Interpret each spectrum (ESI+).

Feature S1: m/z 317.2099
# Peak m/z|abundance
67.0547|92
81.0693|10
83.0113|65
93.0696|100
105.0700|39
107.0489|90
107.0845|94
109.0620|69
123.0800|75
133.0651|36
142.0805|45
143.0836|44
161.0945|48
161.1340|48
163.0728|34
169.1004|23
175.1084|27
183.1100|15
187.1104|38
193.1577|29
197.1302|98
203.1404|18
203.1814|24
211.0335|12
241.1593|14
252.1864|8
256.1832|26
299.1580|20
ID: Ion C20H29O3+, likely [M+H]+ of C20H28O3; structure open. It comes off at 4.0 min.

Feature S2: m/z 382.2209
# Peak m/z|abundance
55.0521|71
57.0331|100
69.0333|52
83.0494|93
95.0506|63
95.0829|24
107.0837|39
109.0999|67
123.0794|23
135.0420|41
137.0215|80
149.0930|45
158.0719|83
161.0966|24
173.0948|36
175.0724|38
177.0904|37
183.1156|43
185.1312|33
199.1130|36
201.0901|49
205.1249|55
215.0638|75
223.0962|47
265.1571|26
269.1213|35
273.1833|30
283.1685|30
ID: Ion C20H32NO6+, likely [M+NH4]+ of C20H28O6; structure open. It comes off at 4.0 min.

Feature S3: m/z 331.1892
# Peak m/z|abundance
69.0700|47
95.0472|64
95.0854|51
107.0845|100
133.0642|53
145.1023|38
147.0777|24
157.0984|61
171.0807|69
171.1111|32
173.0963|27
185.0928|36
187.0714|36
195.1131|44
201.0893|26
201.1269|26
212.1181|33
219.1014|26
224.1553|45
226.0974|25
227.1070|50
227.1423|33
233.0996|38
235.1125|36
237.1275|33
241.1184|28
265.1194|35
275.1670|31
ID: Composition C20H27O4+; not identified further. It comes off at 4.0 min.

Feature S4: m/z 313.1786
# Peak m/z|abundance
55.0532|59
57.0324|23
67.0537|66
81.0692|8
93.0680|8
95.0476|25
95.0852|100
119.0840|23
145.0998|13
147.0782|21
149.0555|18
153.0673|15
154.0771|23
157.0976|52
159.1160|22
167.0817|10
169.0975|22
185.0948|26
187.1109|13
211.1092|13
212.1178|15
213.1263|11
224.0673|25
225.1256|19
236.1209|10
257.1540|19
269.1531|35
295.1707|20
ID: Composition C20H25O3+; not identified further. It comes off at 4.0 min.

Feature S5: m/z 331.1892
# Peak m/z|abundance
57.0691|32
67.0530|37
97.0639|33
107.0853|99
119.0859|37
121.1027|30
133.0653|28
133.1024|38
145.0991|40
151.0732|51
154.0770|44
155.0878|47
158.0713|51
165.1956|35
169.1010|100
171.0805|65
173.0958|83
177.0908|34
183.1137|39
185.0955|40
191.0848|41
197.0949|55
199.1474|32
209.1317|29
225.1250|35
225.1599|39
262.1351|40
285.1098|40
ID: Ion C20H27O4+, likely [M+H]+ of C20H26O4; structure open. It comes off at 4.0 min.

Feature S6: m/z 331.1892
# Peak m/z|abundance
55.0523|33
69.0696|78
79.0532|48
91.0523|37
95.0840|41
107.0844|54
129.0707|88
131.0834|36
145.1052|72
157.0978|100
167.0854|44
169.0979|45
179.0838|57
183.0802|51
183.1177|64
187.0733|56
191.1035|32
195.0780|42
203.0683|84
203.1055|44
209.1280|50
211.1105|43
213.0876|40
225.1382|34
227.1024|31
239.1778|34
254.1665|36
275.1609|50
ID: Ion C20H27O4+, likely [M+H]+ of C20H26O4; structure open. Some main peaks are unassigned, so the spectrum may be mixed. It comes off at 4.0 min.

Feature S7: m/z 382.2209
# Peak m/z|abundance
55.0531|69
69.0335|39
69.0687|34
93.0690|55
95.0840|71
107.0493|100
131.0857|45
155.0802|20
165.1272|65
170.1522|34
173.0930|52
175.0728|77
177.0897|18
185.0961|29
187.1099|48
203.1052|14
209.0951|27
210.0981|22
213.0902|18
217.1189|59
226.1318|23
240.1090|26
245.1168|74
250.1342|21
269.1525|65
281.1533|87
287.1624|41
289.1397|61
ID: Best ion formula, uncertain: C20H32NO6+. It comes off at 4.0 min.

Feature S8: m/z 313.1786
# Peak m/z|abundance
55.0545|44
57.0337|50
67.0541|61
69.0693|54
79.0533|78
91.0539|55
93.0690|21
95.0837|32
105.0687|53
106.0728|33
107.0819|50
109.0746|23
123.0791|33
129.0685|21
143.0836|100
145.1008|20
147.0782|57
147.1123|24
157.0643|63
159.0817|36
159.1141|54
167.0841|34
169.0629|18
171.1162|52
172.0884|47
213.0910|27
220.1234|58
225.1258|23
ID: Best ion formula, uncertain: C20H25O3+. It comes off at 4.0 min.

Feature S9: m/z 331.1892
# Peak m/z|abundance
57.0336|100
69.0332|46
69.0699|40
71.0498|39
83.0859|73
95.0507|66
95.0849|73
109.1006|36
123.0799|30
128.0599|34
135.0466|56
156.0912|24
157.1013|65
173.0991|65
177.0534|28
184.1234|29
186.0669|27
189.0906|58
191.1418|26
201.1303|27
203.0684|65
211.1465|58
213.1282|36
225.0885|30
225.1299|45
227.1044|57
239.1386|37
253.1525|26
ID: Composition C20H27O4+; not identified further. It comes off at 4.0 min.

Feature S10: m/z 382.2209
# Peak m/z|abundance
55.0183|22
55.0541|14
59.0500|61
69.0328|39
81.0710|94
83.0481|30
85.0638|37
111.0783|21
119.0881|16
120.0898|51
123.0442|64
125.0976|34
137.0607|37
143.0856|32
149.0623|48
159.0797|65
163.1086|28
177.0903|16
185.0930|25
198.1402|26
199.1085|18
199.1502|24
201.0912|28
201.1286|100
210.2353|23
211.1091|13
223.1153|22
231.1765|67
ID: Ion C20H32NO6+, likely [M+NH4]+ of C20H28O6; structure open. It comes off at 4.0 min.

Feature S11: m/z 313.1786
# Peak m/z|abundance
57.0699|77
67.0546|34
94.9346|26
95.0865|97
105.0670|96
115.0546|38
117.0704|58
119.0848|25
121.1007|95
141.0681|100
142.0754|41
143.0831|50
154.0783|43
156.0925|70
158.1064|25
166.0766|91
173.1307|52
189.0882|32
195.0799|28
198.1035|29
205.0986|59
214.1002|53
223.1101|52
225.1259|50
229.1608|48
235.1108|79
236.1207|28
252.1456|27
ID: Best ion formula, uncertain: C20H25O3+. It comes off at 4.0 min.

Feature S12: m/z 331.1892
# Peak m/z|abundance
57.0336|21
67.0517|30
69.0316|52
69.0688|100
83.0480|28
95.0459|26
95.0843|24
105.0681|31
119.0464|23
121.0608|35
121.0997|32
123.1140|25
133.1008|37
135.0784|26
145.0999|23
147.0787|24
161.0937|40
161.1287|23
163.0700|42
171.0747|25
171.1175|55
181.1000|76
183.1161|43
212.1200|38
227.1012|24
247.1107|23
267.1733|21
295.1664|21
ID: Ion C20H27O4+, likely [M+H]+ of C20H26O4; structure open. Some main peaks are unassigned, so the spectrum may be mixed. It comes off at 4.0 min.

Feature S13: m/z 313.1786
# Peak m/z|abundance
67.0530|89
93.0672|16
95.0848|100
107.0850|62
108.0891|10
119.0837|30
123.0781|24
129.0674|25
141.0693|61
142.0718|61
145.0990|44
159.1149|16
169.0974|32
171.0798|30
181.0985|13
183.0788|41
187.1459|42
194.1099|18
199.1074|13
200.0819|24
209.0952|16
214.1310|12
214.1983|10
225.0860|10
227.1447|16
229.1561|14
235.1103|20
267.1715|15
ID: Composition C20H25O3+; not identified further. It comes off at 4.0 min.

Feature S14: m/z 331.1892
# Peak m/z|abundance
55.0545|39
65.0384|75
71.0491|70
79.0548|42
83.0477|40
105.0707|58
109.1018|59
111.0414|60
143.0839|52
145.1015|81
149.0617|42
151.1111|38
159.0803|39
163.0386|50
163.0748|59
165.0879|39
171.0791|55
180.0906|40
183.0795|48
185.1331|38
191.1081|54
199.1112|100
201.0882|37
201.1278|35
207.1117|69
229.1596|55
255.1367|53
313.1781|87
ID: Ion C20H27O4+, likely [M+H]+ of C20H26O4; structure open. It comes off at 4.0 min.
Structure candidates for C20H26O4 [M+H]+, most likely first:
  Sarcostolide C, CC1=CC(=O)CC2=CC(OC2=O)C(C(C)C)CC(=O)C(C)=CCC1: 0.13
  not listed: 0.87
Annotated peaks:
  55.0545 C4H7+
  65.0384 C5H5+
  71.0491 C4H7O+
  79.0548 C6H7+
  105.0707 C8H9+
  109.1018 C8H13+
  145.1015 C11H13+
  151.1111 C10H15O+
  159.0803 C11H11O+
  163.0386 C9H7O3+
  163.0748 C10H11O2+
  185.1331 C14H17+
  199.1112 C14H15O+
  201.1278 C14H17O+
  229.1596 C16H21O+

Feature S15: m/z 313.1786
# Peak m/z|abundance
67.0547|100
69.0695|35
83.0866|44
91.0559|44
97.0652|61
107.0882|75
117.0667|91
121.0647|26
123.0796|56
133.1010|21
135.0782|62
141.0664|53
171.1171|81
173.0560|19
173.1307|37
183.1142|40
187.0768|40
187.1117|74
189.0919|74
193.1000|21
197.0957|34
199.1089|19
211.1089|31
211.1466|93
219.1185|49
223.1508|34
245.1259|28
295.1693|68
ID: Composition C20H25O3+; not identified further. It comes off at 4.0 min.

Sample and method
Organism or sample type: Sandwithia guyanensis
Mass spectrometer: 6520 Quadrupole Time-of-Flight LC/MS
Preparation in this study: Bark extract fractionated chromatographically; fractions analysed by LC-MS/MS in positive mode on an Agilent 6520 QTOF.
Material: bark
Fraction: F14
Dataset: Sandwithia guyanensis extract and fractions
Keywords: Sandwithia, Euphorbiaceae
